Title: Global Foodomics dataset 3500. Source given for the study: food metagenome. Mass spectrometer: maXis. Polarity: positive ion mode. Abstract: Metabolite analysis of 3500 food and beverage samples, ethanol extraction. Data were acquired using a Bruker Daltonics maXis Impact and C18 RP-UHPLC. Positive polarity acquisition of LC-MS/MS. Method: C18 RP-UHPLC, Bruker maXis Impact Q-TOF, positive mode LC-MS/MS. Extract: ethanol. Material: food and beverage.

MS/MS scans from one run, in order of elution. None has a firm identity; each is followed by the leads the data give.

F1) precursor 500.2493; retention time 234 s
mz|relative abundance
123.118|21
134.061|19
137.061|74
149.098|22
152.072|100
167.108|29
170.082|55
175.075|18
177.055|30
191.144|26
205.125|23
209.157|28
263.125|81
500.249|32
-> Small ions: 152.072 C8H10NO2+, 149.098 C10H13O+, 123.118 C9H15+.

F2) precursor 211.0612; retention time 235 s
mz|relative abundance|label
91.055|15|C7H7+
93.072|21|
95.050|30|C6H7O+
95.087|29|C7H11+
99.080|14|
105.071|24|C8H9+
107.087|26|
109.103|17|
121.103|60|
125.025|100|C6H5O3+ loss of C4H6O2
135.118|30|
151.041|27|C8H7O3+ loss of C2H4O2
177.165|24|
191.143|11|
-> Tentative composition C10H11O5+. The call may need more than this one scan.

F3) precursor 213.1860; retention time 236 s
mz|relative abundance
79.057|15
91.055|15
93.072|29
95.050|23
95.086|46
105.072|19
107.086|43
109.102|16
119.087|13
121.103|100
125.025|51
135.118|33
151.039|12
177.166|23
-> Neutral losses: 2 H2O to 177.166. Small ions: 109.102 C8H13+, 95.086 C7H11+.

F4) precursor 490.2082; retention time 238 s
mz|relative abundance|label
137.061|41|C8H9O2+
151.040|13|C8H7O3+
177.054|8|
178.087|25|C10H12NO2+
222.077|19|C11H12NO4+
250.110|8|C13H16NO4+
264.124|16|C14H18NO4+
287.092|7|C16H15O5+
290.104|13|C15H16NO5+
308.114|100|C15H18NO6+
309.116|17|
322.129|7|
487.216|10|
490.209|75|C25H32NO9+ precursor
-> C25H32NO9+; most likely C25H31NO9 as [M+H]+. No structure assigned. A better scan would help confirm this.

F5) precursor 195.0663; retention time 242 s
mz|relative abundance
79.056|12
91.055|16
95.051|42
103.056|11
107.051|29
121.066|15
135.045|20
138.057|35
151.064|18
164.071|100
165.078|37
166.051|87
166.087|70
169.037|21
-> Composition C10H11O4+; not identified further. May be an in-source fragment. Some main peaks are unassigned, so the spectrum may be mixed.

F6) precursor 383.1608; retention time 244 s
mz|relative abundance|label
91.055|15|C7H7+
118.066|17|C8H8N+
119.050|21|C8H7O+
120.054|15|
137.061|100|C8H9O2+
138.064|54|
139.065|14|
144.082|22|C10H10N+
146.060|65|C9H8NO+
147.064|15|
161.134|11|C12H17+
165.055|25|C9H9O3+
188.072|43|C11H10NO2+
196.097|28|C10H14NO3+
-> C21H23N2O5+; most likely C21H22N2O5 as [M+H]+. No structure assigned.

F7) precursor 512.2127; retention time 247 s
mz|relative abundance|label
137.060|25|C8H9O2+
138.093|98|C8H12NO+
177.055|19|C10H9O3+
230.119|32|C14H16NO2+
254.118|17|C16H16NO2+
272.130|16|C16H18NO3+
282.112|24|C14H18O6+•
300.123|72|C14H20O7+•
314.140|46|C18H20NO4+
318.135|64|C17H20NO5+
332.151|100|C18H22NO5+
333.153|26|
350.160|51|C18H24NO6+
510.138|22|
-> C24H34NO11+; most likely C24H33NO11 as [M+H]+. No structure assigned.

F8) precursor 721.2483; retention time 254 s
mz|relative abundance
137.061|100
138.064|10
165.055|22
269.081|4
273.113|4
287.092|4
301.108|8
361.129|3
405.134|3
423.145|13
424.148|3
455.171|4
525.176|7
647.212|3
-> Candidate ion formulas, none certain: C33H41N2O16+ 0.17.

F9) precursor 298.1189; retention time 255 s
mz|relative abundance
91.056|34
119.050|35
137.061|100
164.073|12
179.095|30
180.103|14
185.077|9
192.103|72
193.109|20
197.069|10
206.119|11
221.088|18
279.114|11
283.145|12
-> Candidate ion formulas, none certain: C16H16N3O3+ 0.44.

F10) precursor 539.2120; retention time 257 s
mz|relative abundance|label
119.050|4|
121.103|3|
123.045|7|C7H7O2+
137.061|100|C8H9O2+
138.064|7|
149.097|5|C10H13O+
151.040|38|C8H7O3+
152.043|3|
165.056|45|C9H9O3+
166.059|4|
193.051|11|C10H9O4+
225.077|6|C11H13O5+
466.148|4|
494.145|6|
-> Tentative composition C26H35O12+.

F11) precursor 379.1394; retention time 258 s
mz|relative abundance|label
91.056|5|C7H7+
95.050|8|C6H7O+
119.050|11|C8H7O+
123.045|10|C7H7O2+
135.045|2|
137.061|100|C8H9O2+
138.064|8|
139.040|3|
151.040|38|C8H7O3+
152.044|3|
165.056|33|C9H9O3+
166.060|3|
183.066|2|
193.051|3|
-> C19H23O8+; most likely C19H22O8 as [M+H]+. No structure assigned.
Structure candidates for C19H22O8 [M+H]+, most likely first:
  Oleuropein aglycone, CC=C1C(O)OC=C(C(=O)OC)C1CC(=O)OCCc1ccc(O)c(O)c1 30%
  2-(3,4-Dihydroxyphenylethyl)-6-epi-elenaiate, COC(=O)C1=COC(C)C(C=O)C1CC(=O)OCCc1ccc(O)c(O)c1 27%
  CC=C(C=O)C(CC(=O)OCCc1ccc(O)c(O)c1)C(C=O)C(=O)OC 3%
  none of these 40%

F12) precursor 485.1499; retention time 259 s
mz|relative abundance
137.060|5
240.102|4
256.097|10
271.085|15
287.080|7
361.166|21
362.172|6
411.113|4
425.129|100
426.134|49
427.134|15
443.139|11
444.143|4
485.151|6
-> Neutral losses: C2H2O to 443.139, C2H4O2 to 425.129.

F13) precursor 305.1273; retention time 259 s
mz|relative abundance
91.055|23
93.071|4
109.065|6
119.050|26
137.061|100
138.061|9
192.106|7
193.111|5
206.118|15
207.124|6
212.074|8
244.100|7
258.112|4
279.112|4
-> Candidate ion formulas, none certain: C12H22N2O5P+ 0.18. Small ions: 91.055 C7H7+.

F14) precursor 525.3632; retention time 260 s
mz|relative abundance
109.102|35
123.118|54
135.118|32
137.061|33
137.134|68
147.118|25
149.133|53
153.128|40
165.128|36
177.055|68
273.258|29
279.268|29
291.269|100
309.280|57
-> Small ions: 149.133 C11H17+, 147.118 C11H15+, 137.134 C10H17+, 135.118 C10H15+, 123.118 C9H15+, 109.102 C8H13+.

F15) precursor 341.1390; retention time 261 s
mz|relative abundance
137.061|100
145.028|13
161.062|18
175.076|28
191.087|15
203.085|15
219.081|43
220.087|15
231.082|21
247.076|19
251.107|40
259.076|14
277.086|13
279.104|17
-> Tentative composition C20H21O5+. A better scan would help confirm this.

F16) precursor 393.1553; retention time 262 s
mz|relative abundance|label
91.056|6|C7H7+
119.050|11|C8H7O+
137.061|100|C8H9O2+
138.064|9|
147.044|2|
151.040|3|
165.056|34|C9H9O3+
166.059|3|
167.071|2|
225.077|2|
-> C20H25O8+; most likely C20H24O8 as [M+H]+. No structure assigned.

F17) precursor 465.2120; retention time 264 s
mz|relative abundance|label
93.072|32|
119.086|31|C9H11+
121.102|100|C9H13+
123.117|30|C9H15+
137.061|83|C8H9O2+
149.062|49|C9H9O2+
149.095|32|
165.056|41|C9H9O3+
167.072|31|C9H11O3+
167.107|25|C10H15O2+
169.124|42|C10H17O2+
189.092|46|C12H13O2+
285.149|35|C18H21O3+
301.072|37|
-> Tentative composition C24H33O9+.

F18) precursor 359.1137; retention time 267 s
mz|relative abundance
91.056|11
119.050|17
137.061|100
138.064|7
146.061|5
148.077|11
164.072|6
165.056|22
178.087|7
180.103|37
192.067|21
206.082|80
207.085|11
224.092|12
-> Composition C19H19O7+; not identified further. This ion alone may not settle the call.

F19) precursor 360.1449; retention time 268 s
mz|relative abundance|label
91.056|12|C7H7+
119.050|19|C8H7O+
137.061|91|C8H9O2+
138.064|7|
148.076|15|C9H10NO+
165.056|6|C9H9O3+
174.056|7|C10H8NO2+
178.088|9|C10H12NO2+
180.103|49|C10H14NO2+
192.066|24|C10H10NO3+
206.082|100|C11H12NO3+
207.085|11|
224.093|14|C11H14NO4+
360.145|29|C19H22NO6+ precursor
-> C19H22NO6+; most likely C19H21NO6 as [M+H]+. No structure assigned. Likely class: Phenols.

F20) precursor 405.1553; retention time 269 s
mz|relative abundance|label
91.055|8|C7H7+
119.052|8|
137.061|45|C8H9O2+
138.064|11|
145.030|11|C9H5O2+
151.039|41|C8H7O3+
165.055|100|C9H9O3+
166.059|10|
177.055|11|
181.053|8|
208.095|12|
241.216|7|
331.116|46|
332.113|9|
-> Tentative composition C21H25O8+.

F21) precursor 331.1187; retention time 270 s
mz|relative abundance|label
67.057|5|
81.071|14|C6H9+
91.056|8|
95.088|8|
103.055|9|C8H7+
121.066|100|C8H9O+
122.071|12|
123.117|32|
137.060|26|C8H9O2+
151.041|12|C8H7O3+
151.111|5|
167.035|5|C8H7O4+
167.073|5|
169.121|5|
-> Tentative composition C18H19O6+.

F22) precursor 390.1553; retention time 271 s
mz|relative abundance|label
91.056|7|C7H7+
119.050|10|C8H7O+
137.061|50|C8H9O2+
144.045|5|C9H6NO+
146.061|14|C9H8NO+
162.056|6|C9H8NO2+
176.072|21|C10H10NO2+
178.087|81|C10H12NO2+
179.091|9|
190.051|9|C10H8NO3+
204.066|32|C11H10NO3+
222.077|100|C11H12NO4+
223.080|11|
390.156|21|C20H24NO7+ precursor
-> C20H24NO7+; most likely C20H23NO7 as [M+H]+. No structure assigned.

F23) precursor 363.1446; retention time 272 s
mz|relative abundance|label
91.056|6|C7H7+
103.056|3|
119.050|15|C8H7O+
121.066|47|C8H9O+
122.070|3|
137.061|100|C8H9O2+
138.064|12|
151.039|10|C8H7O3+
164.071|3|
165.056|25|C9H9O3+
166.061|2|
-> C19H23O7+; most likely C19H22O7 as [M+H]+. No structure assigned.

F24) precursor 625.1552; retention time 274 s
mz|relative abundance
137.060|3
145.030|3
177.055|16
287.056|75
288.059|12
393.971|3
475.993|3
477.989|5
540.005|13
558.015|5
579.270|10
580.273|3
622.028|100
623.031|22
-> Composition C31H29O14+; not identified further. A better scan would help confirm this. Some main peaks are unassigned, so the spectrum may be mixed.

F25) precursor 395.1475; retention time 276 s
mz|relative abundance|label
91.056|14|
119.050|17|C8H7O+
137.061|100|C8H9O2+
138.064|9|
151.077|4|
153.055|9|C8H9O3+
165.056|7|C9H9O3+
206.119|5|
207.127|4|
353.188|7|
379.168|4|
383.198|4|
385.213|17|
386.218|5|
-> C21H24NaO6+; most likely C21H24O6 as [M+Na]+. No structure assigned.
Structure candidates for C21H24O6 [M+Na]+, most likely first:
  Tetrahydrocurcumin, COc1cc(CCC(=O)CC(=O)CCc2ccc(O)c(OC)c2)ccc1O 19%
  COc1ccc(CCC(=O)CC(=O)CCc2ccc(O)c(OC)c2)cc1O 3%
  none of these 78%

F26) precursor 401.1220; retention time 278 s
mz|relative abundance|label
91.056|11|C7H7+
119.051|18|
137.061|100|C8H9O2+
138.064|14|
151.042|5|
164.071|4|
165.055|9|C9H9O3+
167.071|8|C9H11O3+
177.055|4|
250.109|9|
252.087|6|
276.121|4|
355.165|4|
401.122|69|C19H22NaO8+ precursor
-> Tentative composition C19H22NaO8+.
Structure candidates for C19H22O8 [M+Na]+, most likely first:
  Oleuropein aglycone, CC=C1C(O)OC=C(C(=O)OC)C1CC(=O)OCCc1ccc(O)c(O)c1 34%
  2-(3,4-Dihydroxyphenylethyl)-6-epi-elenaiate, COC(=O)C1=COC(C)C(C=O)C1CC(=O)OCCc1ccc(O)c(O)c1 6%
  CC=C(C=O)C(CC(=O)OCCc1ccc(O)c(O)c1)C(C=O)C(=O)OC 3%
  none of these 57%

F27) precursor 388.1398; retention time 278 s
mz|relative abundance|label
91.056|13|
119.051|26|C8H7O+
137.060|100|C8H9O2+
138.064|9|
146.061|9|C9H8NO+
151.040|28|C8H7O3+
165.053|21|
167.074|9|
176.072|13|C10H10NO2+
178.087|32|C10H12NO2+
183.065|11|
204.067|16|C11H10NO3+
222.076|49|C11H12NO4+
371.195|16|
-> Tentative composition C20H22NO7+.

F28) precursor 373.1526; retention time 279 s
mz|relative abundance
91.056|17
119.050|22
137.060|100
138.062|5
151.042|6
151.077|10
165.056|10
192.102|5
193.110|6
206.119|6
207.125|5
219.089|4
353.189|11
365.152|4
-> Small ions: 151.077 C9H11O2+, 91.056 C7H7+.

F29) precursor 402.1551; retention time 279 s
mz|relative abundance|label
87.046|3|
91.056|15|C7H7+
119.050|21|C8H7O+
137.061|100|C8H9O2+
138.064|8|
250.108|6|C13H16NO4+
293.128|7|
319.111|4|
325.155|21|
343.166|5|
351.134|16|C17H21NO7+•
357.181|8|
383.160|14|
384.161|3|
-> Tentative composition C21H24NO7+.
